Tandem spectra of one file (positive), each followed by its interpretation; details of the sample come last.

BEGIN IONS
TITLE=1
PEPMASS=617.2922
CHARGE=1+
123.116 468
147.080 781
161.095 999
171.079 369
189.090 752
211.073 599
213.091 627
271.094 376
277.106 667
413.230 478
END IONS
Tentative composition C31H46NaO11+. A better scan would help confirm this. (p = 0.79). RT 219 s.
Candidates for C31H46O11 [M+Na]+, with the chance of each: COC1C(O)C(C)OC(OC2CC3CCC4C(CCC5(C)C(C6=CC(=O)OC6)CCC45O)C3(O)C(OC(C)=O)C2)C1O, p=11% | CCC(C)CCCCC(=O)OC1C(O)C(C)=C2C1C(C)(OC(C)=O)CC(OC(=O)C=C(C)C)C1(O)C2OC(=O)C1(C)O (in silico), p=4% | other, p=85%

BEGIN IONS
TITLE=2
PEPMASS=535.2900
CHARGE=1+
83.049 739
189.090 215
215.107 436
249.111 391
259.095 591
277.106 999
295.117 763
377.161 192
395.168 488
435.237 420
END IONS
Assigned ions: 295.117 C15H19O6+, 277.106 C15H17O5+. Tentative composition C29H43O9+. (p = 0.89). RT 221 s.

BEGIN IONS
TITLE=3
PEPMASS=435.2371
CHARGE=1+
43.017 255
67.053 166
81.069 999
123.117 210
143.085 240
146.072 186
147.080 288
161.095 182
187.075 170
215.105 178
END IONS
Fragments: 147.080 C10H11O+, 81.069 C6H9+, 43.017 C2H3O+. Likely formula C24H34O7 ([M+H]+, ion C24H35O7+). (p = 0.75). RT 221 s.

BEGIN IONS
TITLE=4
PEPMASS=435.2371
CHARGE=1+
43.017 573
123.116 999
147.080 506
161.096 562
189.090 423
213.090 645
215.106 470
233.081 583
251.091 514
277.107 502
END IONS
Fragment formulas: 233.081 C13H13O4+, 213.090 C14H13O2+, 123.116 C9H15+. Tentative composition C24H35O7+. (p = 0.51). RT 220 s.

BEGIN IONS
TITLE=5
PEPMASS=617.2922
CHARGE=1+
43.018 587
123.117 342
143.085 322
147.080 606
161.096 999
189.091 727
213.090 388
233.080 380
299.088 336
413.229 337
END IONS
Tentative composition C31H46NaO11+. A better scan would help confirm this. (p = 0.80). RT 220 s.
Candidates for C31H46O11 [M+Na]+, with the chance of each: COC1C(O)C(C)OC(OC2CC3CCC4C(CCC5(C)C(C6=CC(=O)OC6)CCC45O)C3(O)C(OC(C)=O)C2)C1O, p=11% | CCC(C)CCCCC(=O)OC1C(O)C(C)=C2C1C(C)(OC(C)=O)CC(OC(=O)C=C(C)C)C1(O)C2OC(=O)C1(C)O (in silico), p=4% | other, p=85%

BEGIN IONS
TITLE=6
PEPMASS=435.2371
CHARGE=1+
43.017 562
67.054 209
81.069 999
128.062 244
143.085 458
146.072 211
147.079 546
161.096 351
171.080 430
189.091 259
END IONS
Likely formula C24H34O7 ([M+H]+, ion C24H35O7+). (p = 0.75). RT 219 s.

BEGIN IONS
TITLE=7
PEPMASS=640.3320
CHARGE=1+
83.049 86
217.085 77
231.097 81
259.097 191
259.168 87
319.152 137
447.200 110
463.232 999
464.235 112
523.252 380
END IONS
Main product ions: 523.252 C27H39O10+, 463.232 C25H35O8+, 319.152 C18H23O5+, 259.097 C15H15O4+. Likely formula C32H46O12 ([M+NH4]+, ion C32H50NO12+). (p = 0.80). RT 218 s.
Candidates for C32H46O12 [M+NH4]+, with the chance of each: thapsigargicin, CC=C(C)C(=O)OC1C(C)=C2C(C1OC(=O)CCCCC)C(C)(OC(C)=O)CC(OC(=O)CCC)C1(O)C2OC(=O)C1(C)O, p=49% | other, p=51%

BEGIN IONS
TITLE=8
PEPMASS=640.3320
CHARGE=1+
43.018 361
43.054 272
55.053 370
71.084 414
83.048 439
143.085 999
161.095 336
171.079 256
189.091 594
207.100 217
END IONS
Peaks explained: 189.091 C12H13O2+, 143.085 C11H11+, 71.084 C5H11+, 55.053 C4H7+. Tentatively thapsigargicin, CC=C(C)C(=O)OC1C(C)=C2C(C1OC(=O)CCCCC)C(C)(OC(C)=O)CC(OC(=O)CCC)C1(O)C2OC(=O)C1(C)O or a related isomer (C32H46O12, [M+NH4]+). (p = 0.51). RT 218 s.
Candidates for C32H46O12 [M+NH4]+, with the chance of each: thapsigargicin, CC=C(C)C(=O)OC1C(C)=C2C(C1OC(=O)CCCCC)C(C)(OC(C)=O)CC(OC(=O)CCC)C1(O)C2OC(=O)C1(C)O, p=38% | CC=C(C)C(=O)OC1C(C)=C2C(C1OC(=O)CCCC)C(C)(OC(C)=O)CC(OC(=O)C(C)CC)C1(O)C2OC(=O)C1(C)O, p=7% | other, p=55%

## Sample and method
Sample origin: Thapsia garganica
Preparation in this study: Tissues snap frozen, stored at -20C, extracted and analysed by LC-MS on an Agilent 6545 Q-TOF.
Study: Thapsia Chemical Defense
Tags: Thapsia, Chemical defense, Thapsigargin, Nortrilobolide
